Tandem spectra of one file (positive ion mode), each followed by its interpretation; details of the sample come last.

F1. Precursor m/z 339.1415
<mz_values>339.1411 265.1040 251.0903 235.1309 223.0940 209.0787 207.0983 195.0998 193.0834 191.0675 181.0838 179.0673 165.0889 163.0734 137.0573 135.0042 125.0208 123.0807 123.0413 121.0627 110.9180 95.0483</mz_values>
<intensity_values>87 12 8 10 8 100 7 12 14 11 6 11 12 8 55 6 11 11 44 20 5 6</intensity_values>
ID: Neutral losses: C6H10O4 to 193.0834. Likely formula C15H24O7 ([M+Na]+, ion C15H24NaO7+). Observed at 510 s.

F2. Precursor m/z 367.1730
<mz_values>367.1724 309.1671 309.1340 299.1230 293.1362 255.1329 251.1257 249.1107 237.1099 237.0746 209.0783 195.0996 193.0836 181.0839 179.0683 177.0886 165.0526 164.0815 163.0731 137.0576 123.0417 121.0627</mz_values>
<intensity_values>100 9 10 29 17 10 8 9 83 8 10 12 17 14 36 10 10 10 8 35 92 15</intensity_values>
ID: Likely formula C17H28O7 ([M+Na]+, ion C17H28NaO7+). Observed at 511 s.

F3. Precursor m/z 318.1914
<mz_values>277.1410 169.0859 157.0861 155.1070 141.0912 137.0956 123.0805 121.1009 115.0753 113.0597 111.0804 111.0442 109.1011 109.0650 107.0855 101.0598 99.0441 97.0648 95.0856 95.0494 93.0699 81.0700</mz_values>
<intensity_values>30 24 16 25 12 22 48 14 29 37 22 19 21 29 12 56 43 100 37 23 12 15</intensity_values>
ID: Ion formula probably C15H28NO6+. Observed at 511 s.

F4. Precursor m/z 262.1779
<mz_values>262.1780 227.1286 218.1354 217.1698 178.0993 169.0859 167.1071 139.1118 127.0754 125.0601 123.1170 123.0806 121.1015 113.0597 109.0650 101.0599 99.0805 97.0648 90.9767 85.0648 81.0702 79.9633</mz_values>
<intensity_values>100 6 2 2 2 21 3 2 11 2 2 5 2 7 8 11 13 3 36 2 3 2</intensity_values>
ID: Composition C14H25NNaO2+; not identified further. This ion alone may not settle the call. Observed at 514 s.

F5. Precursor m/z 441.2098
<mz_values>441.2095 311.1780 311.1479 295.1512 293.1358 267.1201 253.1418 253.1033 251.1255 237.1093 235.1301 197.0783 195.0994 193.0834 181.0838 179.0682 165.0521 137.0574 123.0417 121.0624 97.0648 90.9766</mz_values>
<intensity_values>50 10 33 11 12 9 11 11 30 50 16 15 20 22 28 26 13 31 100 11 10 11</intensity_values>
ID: Neutral losses: C6H10O4 to 295.1512. Likely formula C20H34O9 ([M+Na]+, ion C20H34NaO9+). Observed at 517 s.

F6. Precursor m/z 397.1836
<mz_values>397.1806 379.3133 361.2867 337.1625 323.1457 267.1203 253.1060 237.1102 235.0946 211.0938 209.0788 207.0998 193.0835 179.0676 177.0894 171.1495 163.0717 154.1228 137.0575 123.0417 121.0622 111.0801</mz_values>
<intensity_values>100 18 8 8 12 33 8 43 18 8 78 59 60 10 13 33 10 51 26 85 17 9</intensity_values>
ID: By mass alone: 171.1495 C9H19N2O+, 154.1228 C9H16NO+, 111.0801 C7H11O+. Formula candidates: C16H25N6O6+ (89% of fragment height). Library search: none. Observed at 518 s.

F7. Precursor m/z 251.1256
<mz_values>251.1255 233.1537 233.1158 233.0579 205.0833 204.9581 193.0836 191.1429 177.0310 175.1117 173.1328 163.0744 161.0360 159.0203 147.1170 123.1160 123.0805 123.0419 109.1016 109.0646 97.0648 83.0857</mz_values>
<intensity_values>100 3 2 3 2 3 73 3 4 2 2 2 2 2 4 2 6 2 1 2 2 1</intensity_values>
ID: Likely formula C12H20O4 ([M+Na]+, ion C12H20NaO4+). Observed at 518 s.

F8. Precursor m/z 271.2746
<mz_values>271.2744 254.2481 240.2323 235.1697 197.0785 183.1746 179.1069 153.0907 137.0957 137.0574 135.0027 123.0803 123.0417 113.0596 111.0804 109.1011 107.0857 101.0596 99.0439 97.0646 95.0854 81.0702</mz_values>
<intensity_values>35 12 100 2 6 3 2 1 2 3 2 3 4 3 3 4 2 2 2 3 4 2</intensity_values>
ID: Neutral losses: NH3 to 254.2481, CH5N to 240.2323. Peaks explained: 254.2481 C16H32NO+, 240.2323 C15H30NO+. Tentatively N-[3-(methylamino)propyl]dodecanamide, CCCCCCCCCCCC(=O)NCCCNC or a related isomer (C16H34N2O, [M+H]+). Observed at 518 s.
Structure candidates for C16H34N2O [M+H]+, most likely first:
  64% N-[3-(methylamino)propyl]dodecanamide, CCCCCCCCCCCC(=O)NCCCNC
  36% something else

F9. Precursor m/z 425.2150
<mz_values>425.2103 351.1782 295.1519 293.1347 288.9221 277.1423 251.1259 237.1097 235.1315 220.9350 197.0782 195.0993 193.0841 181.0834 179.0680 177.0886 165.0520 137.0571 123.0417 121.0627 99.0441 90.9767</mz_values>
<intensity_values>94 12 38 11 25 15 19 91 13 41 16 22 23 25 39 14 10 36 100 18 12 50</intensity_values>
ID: By mass alone: 99.0441 C5H7O2+. Formula: undetermined. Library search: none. Observed at 523 s.

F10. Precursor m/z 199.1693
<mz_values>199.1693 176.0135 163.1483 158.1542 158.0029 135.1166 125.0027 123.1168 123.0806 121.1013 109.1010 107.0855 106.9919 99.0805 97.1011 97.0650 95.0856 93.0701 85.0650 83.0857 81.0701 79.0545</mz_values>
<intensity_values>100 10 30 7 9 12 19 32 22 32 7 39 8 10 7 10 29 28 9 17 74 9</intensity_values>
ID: Neutral losses: 2 H2O to 163.1483. Likely formula C12H22O2 ([M+H]+, ion C12H23O2+). Observed at 523 s.

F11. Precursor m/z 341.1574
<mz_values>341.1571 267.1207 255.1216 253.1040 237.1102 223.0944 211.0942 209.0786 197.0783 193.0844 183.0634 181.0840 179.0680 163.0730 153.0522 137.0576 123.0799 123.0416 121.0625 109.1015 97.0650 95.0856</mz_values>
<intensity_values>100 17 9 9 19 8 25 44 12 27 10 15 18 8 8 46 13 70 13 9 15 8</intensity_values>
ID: Peaks explained: 137.0576 C6H10NaO2+, 123.0416 C5H8NaO2+. Likely formula C15H26O7 ([M+Na]+, ion C15H26NaO7+). Observed at 527 s.

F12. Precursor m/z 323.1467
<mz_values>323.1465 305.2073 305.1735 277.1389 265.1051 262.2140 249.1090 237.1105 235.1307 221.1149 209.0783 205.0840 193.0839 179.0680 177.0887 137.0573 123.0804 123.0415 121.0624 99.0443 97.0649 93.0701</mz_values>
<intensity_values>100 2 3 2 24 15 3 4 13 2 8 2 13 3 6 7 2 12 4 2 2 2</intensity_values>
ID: Neutral losses: C6H10O4 to 177.0887. Likely formula C15H24O6 ([M+Na]+, ion C15H24NaO6+). Observed at 529 s.

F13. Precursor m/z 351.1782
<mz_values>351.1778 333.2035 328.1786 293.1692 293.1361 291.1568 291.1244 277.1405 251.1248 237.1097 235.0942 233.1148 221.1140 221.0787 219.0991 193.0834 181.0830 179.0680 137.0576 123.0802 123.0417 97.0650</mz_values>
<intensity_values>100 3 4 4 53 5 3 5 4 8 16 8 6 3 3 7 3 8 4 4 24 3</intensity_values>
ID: Neutral losses: C2H4O2 to 291.1568. Fragments: 293.1361 C14H22NaO5+, 235.0942 C11H16NaO4+, 233.1148 C12H18NaO3+, 123.0417 C5H8NaO2+. Likely formula C17H28O6 ([M+Na]+, ion C17H28NaO6+). Observed at 530 s.

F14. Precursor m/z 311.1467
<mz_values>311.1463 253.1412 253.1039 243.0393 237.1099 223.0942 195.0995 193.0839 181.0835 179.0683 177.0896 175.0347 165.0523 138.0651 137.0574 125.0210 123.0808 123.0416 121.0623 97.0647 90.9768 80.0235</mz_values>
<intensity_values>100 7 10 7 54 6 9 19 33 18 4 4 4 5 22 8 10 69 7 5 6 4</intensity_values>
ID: Peaks explained: 237.1099 C11H18NaO4+, 181.0835 C8H14NaO3+, 137.0574 C6H10NaO2+, 123.0416 C5H8NaO2+. Likely formula C14H24O6 ([M+Na]+, ion C14H24NaO6+). Observed at 534 s.

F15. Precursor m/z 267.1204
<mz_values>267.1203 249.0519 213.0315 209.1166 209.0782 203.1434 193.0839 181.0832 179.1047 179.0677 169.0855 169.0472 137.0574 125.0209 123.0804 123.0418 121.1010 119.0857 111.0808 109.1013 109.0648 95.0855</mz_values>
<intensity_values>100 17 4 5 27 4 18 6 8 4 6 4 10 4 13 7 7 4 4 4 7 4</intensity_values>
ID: Likely formula C12H20O5 ([M+Na]+, ion C12H20NaO5+). Observed at 535 s.

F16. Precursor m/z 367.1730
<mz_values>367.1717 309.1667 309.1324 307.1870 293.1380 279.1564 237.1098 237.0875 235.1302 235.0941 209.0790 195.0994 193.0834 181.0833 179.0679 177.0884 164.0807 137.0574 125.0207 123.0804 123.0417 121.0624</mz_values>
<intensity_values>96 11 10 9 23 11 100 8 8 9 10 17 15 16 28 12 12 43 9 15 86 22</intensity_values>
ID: Fragments: 237.1098 C11H18NaO4+, 179.0679 C8H12NaO3+, 137.0574 C6H10NaO2+, 123.0417 C5H8NaO2+. Likely formula C17H28O7 ([M+Na]+, ion C17H28NaO7+). Observed at 536 s.

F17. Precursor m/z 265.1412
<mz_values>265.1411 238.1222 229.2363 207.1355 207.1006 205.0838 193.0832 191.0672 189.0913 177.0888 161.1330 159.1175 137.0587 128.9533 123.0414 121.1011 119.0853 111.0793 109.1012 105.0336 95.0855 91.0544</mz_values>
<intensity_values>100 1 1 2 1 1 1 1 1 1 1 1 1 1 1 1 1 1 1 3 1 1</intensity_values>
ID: Fragment formulas: 207.1355 C11H20NaO2+, 205.0838 C10H14NaO3+, 177.0888 C9H14NaO2+, 105.0336 C7H5O+. Ion formula probably C13H22NaO4+. Observed at 537 s.

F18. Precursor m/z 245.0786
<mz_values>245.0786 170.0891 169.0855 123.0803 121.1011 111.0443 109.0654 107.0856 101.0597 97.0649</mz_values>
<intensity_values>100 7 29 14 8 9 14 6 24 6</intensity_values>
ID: Ion formula probably C12H14NaO4+. A better scan would help confirm this. Observed at 538 s.

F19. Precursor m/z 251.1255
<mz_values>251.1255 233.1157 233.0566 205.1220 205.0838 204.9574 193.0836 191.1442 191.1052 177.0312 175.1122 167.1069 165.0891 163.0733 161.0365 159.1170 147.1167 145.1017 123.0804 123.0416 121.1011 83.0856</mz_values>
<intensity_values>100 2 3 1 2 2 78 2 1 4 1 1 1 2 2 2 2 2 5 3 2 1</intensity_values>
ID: Fragments: 193.0836 C9H14NaO3+, 123.0416 C5H8NaO2+. Likely formula C12H20O4 ([M+Na]+, ion C12H20NaO4+). Observed at 539 s.

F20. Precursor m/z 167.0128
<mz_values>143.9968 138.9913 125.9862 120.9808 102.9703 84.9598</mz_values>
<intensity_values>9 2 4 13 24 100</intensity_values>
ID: Reads as inorganic or metal-containing ion. Observed at 543 s.

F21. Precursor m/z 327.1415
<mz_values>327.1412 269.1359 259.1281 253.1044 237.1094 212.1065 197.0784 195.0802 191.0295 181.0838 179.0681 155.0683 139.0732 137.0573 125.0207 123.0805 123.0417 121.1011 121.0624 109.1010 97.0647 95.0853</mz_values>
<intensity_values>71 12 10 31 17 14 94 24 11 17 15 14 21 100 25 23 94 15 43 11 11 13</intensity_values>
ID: Neutral losses: C6H10O4 to 181.0838. Likely formula C14H24O7 ([M+Na]+, ion C14H24NaO7+). Observed at 544 s.

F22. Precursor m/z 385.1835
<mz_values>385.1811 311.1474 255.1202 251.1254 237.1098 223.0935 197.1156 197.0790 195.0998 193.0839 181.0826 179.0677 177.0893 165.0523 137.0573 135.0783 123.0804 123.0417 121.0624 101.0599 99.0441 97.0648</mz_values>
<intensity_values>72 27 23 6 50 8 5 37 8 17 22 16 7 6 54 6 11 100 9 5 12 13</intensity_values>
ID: By mass alone: 99.0441 C5H7O2+, 97.0648 C6H9O+. Formula candidates: C17H30NaO8+ (88% of fragment height). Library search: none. Observed at 544 s.

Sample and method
MS platform: Q Exactive
Sample metadata: run type: blank
Title: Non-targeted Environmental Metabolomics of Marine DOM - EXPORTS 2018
